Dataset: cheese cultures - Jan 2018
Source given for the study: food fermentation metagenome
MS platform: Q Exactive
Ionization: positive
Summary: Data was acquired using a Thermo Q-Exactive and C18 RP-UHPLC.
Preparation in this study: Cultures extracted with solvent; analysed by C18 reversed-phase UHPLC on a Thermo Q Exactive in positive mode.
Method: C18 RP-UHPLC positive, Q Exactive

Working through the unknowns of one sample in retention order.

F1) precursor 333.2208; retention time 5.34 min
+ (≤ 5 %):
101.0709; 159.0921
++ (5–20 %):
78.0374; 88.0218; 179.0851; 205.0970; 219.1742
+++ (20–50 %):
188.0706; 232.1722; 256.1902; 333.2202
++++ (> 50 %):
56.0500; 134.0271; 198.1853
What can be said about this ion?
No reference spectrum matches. Candidate ion formulas, none certain: C16H33N2O3S+, score 0.21. By mass alone: 56.0500 C3H6N+.

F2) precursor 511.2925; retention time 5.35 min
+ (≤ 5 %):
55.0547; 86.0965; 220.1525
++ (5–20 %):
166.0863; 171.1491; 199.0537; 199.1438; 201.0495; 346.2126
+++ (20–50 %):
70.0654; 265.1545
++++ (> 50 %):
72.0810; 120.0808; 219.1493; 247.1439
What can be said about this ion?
[M+H]+ of C28H38N4O5; probably Bilaid A, CC(C)C(NC(=O)C(N)Cc1ccccc1)C(=O)NC(C(=O)NC(Cc1ccccc1)C(=O)O)C(C)C or a near isomer. Confidence 0.71.
Candidates for C28H38N4O5 [M+H]+, with the chance of each: 0.71 Bilaid A, CC(C)C(NC(=O)C(N)Cc1ccccc1)C(=O)NC(C(=O)NC(Cc1ccccc1)C(=O)O)C(C)C; 0.29 other
Peak assignments: 55.0547 C4H7+; 70.0654 C4H8N+; 72.0810 C4H10N+; 86.0965 C5H12N+; 120.0808 C8H10N+; 166.0863 C9H12NO2+; 171.1491 C9H19N2O+; 199.1438 C10H19N2O2+; 219.1493 C13H19N2O+; 247.1439 C14H19N2O2+; 265.1545 C14H21N2O3+; 346.2126 C19H28N3O3+ (loss of C9H11NO2)

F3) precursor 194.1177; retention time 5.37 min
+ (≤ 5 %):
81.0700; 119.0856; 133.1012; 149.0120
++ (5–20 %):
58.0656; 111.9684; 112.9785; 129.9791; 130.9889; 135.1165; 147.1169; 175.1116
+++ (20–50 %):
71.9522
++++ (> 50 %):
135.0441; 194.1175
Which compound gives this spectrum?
Ion C11H16NO2+, likely [M]+ of C11H16NO2; structure open. Confidence 0.78.
Candidates for C11H16NO2 [M]+, with the chance of each: 0.48 (4-carboxyphenyl)methyl-trimethylazanium, C[N+](C)(C)Cc1ccc(C(=O)O)cc1; 0.03 (3-carboxyphenyl)methyl-trimethylazanium, C[N+](C)(C)Cc1cccc(C(=O)O)c1; 0.49 other
Peak assignments: 58.0656 C3H8N+ (loss of C8H8O2); 81.0700 C6H9+ (loss of C5H7NO2); 119.0856 C9H11+ (loss of C2H5NO2); 133.1012 C10H13+ (loss of CH3NO2); 135.0441 C8H7O2+ (loss of C3H9N); 135.1165 C10H15+ (loss of CHNO2); 194.1175 C11H16NO2+ precursor

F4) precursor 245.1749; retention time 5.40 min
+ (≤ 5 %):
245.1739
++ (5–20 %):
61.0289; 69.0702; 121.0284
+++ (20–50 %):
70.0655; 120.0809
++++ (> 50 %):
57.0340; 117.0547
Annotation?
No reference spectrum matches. No formula scored well. By mass alone: 120.0809 C8H10N+, 117.0547 C5H9O3+, 70.0655 C4H8N+, 69.0702 C5H9+, 61.0289 C2H5O2+, 57.0340 C3H5O+.

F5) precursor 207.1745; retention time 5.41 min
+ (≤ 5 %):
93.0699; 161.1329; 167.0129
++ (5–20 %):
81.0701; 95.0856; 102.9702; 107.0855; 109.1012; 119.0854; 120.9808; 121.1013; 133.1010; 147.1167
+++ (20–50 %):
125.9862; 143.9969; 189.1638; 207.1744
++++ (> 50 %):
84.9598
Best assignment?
Composition C14H23O+; not identified further. Some main peaks are unassigned, so the spectrum may be mixed.

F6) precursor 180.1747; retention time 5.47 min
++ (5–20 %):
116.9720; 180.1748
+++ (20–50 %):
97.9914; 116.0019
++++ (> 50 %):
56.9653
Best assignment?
Composition C12H22N+; not identified further. Possibly formed in the source. Some main peaks are unassigned, so the spectrum may be mixed.

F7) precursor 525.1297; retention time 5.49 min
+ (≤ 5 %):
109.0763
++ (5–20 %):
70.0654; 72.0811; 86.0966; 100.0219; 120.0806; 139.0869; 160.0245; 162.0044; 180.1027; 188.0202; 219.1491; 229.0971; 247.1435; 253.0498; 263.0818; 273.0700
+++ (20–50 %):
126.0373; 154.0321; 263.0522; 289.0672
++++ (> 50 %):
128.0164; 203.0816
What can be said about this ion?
Ion C22H29N4O5S3+, likely [M+H]+ of C22H28N4O5S3; structure open. Confidence 0.78.
Peak assignments: 70.0654 C4H8N+; 72.0811 C4H10N+; 86.0966 C5H12N+; 100.0219 C4H6NS+; 109.0763 C6H9N2+; 120.0806 C8H10N+; 126.0373 C6H8NS+; 128.0164 C5H6NOS+; 139.0869 C7H11N2O+; 154.0321 C7H8NOS+; 162.0044 C5H8NOS2+; 180.1027 C10H14NO2+; 188.0202 C7H10NOS2+; 203.0816 C11H11N2O2+; 219.1491 C13H19N2O+; 247.1435 C14H19N2O2+; 253.0498 C15H9O4+

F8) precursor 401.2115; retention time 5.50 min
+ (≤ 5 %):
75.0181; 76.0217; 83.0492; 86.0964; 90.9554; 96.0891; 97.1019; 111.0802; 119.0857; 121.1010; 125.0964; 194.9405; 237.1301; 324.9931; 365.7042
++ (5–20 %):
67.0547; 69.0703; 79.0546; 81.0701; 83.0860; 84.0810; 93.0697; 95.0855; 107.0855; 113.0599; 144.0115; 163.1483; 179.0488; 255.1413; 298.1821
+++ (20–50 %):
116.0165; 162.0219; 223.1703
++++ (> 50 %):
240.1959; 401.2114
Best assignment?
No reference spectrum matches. No formula scored well. By mass alone: 163.1483 C12H19+, 125.0964 C8H13O+, 121.1010 C9H13+, 119.0857 C9H11+, 113.0599 C6H9O2+, 107.0855 C8H11+, 97.1019 C7H13+, 95.0855 C7H11+, 93.0697 C7H9+, 86.0964 C5H12N+, 84.0810 C5H10N+, 83.0860 C6H11+, 83.0492 C5H7O+, 81.0701 C6H9+, 79.0546 C6H7+, 69.0703 C5H9+, 67.0547 C5H7+.

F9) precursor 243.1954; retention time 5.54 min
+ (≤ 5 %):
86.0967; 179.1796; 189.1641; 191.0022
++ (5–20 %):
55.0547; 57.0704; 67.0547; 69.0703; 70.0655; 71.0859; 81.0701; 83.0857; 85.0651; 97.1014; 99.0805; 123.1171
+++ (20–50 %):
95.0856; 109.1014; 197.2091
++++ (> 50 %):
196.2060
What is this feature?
Ion formula probably C14H27O3+. Confidence 0.74.
Peak assignments: 55.0547 C4H7+ (loss of C10H20O3); 57.0704 C4H9+ (loss of C10H18O3); 67.0547 C5H7+ (loss of C9H20O3); 69.0703 C5H9+ (loss of C9H18O3); 71.0859 C5H11+ (loss of C9H16O3); 81.0701 C6H9+ (loss of C8H18O3); 83.0857 C6H11+ (loss of C8H16O3); 85.0651 C5H9O+ (loss of C9H18O2); 95.0856 C7H11+ (loss of C7H16O3); 97.1014 C7H13+ (loss of C7H14O3); 99.0805 C6H11O+ (loss of C8H16O2); 109.1014 C8H13+ (loss of C6H14O3); 123.1171 C9H15+ (loss of C5H12O3); 179.1796 C13H23+ (loss of CH2O2 + H2O); 189.1641 C14H21+ (loss of 3 H2O)

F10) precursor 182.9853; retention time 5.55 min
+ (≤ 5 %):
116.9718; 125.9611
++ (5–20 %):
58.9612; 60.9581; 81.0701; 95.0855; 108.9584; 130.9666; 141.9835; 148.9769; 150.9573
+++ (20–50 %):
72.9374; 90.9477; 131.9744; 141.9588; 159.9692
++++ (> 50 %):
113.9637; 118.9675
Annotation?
Likely inorganic or metal-containing ion. Confidence 0.80.

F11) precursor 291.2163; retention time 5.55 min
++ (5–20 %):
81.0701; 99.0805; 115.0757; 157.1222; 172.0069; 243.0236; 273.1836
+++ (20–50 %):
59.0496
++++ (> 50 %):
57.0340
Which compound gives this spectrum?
Ion C15H31O5+, likely [M+H]+ of C15H30O5; structure open. Confidence 0.88.
Candidates, with the chance of each: 0.34 C=CCOCC(C)OCC(C)OCC(C)OCC(C)O as [M+H]+; 0.12 2-[2-[2-(2-prop-2-enoxypropoxy)propoxy]propoxy]propan-1-ol, C=CCOC(C)COC(C)COC(C)COC(C)CO as [M+H]+; 0.07 PPG (5), CC(O)COC(C)COC(C)COC(C)COC(C)CO as [M+H-H2O]+; 0.47 other
Peak assignments: 57.0340 C3H5O+; 59.0496 C3H7O+; 81.0701 C6H9+; 99.0805 C6H11O+ (loss of C9H20O4); 115.0757 C6H11O2+ (loss of C9H20O3); 157.1222 C9H17O2+ (loss of C6H14O3)

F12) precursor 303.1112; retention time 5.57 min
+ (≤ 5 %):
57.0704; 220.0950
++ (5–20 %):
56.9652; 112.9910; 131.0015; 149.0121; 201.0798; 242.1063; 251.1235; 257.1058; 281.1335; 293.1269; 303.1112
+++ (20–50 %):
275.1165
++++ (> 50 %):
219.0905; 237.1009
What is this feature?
Likely metal adduct ion. Confidence 0.71.

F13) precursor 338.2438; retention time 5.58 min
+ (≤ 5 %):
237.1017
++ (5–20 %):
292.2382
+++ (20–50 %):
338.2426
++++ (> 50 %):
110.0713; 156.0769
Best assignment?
[M+H]+ of C18H31N3O3; a weak lead is 2-(dodecanoylamino)-3-(1H-imidazol-5-yl)propanoic acid, CCCCCCCCCCCC(=O)NC(Cc1cnc[nH]1)C(=O)O or something close to it. Likely class: Carboxylic acids and derivatives. Confidence 0.61.
Candidates for C18H31N3O3 [M+H]+, with the chance of each: 0.61 2-(dodecanoylamino)-3-(1H-imidazol-5-yl)propanoic acid, CCCCCCCCCCCC(=O)NC(Cc1cnc[nH]1)C(=O)O; 0.39 other
Peak assignments: 110.0713 C5H8N3+; 156.0769 C6H10N3O2+ (loss of C12H22O); 292.2382 C17H30N3O+ (loss of CH2O2); 338.2426 C18H32N3O3+ precursor

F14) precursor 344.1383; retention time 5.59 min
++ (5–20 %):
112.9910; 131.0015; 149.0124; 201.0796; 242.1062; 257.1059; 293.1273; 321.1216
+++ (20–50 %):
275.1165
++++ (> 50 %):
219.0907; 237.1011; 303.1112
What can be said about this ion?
Likely metal adduct ion. Confidence 0.73.

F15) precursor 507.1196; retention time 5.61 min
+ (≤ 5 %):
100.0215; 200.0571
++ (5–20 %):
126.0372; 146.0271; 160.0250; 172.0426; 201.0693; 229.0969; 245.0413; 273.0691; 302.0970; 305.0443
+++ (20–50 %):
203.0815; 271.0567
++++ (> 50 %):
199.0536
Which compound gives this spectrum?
Ion C22H27N4O4S3+, likely [M+H]+ of C22H26N4O4S3; structure open. Confidence 0.77.
Peak assignments: 100.0215 C4H6NS+; 126.0372 C6H8NS+; 146.0271 C5H8NO2S+; 160.0250 C6H10NS2+; 172.0426 C7H10NO2S+; 203.0815 C11H11N2O2+

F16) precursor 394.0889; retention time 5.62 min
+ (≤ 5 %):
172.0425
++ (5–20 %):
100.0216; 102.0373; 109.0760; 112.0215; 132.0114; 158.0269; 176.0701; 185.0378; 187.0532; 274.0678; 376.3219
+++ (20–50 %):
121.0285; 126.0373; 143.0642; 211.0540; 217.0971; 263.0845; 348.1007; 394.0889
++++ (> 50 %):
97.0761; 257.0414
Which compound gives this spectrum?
Ion C17H20N3O4S2+, likely [M+H]+ of C17H19N3O4S2; structure open. Confidence 0.77.
Peak assignments: 97.0761 C5H9N2+; 100.0216 C4H6NS+; 102.0373 C4H8NS+; 109.0760 C6H9N2+; 112.0215 C5H6NS+; 121.0285 C7H5O2+; 126.0373 C6H8NS+; 132.0114 C4H6NO2S+; 143.0642 C6H11N2S+; 158.0269 C6H8NO2S+; 172.0425 C7H10NO2S+; 176.0701 C10H10NO2+; 187.0532 C7H11N2O2S+; 217.0971 C12H13N2O2+ (loss of C5H7NO2S2); 257.0414 C10H13N2O2S2+ (loss of C7H7NO2); 263.0845 C13H15N2O2S+ (loss of C4H5NO2S); 274.0678 C10H16N3O2S2+ (loss of C7H4O2); 348.1007 C16H18N3O4S+ (loss of CH2S); 394.0889 C17H20N3O4S2+ precursor
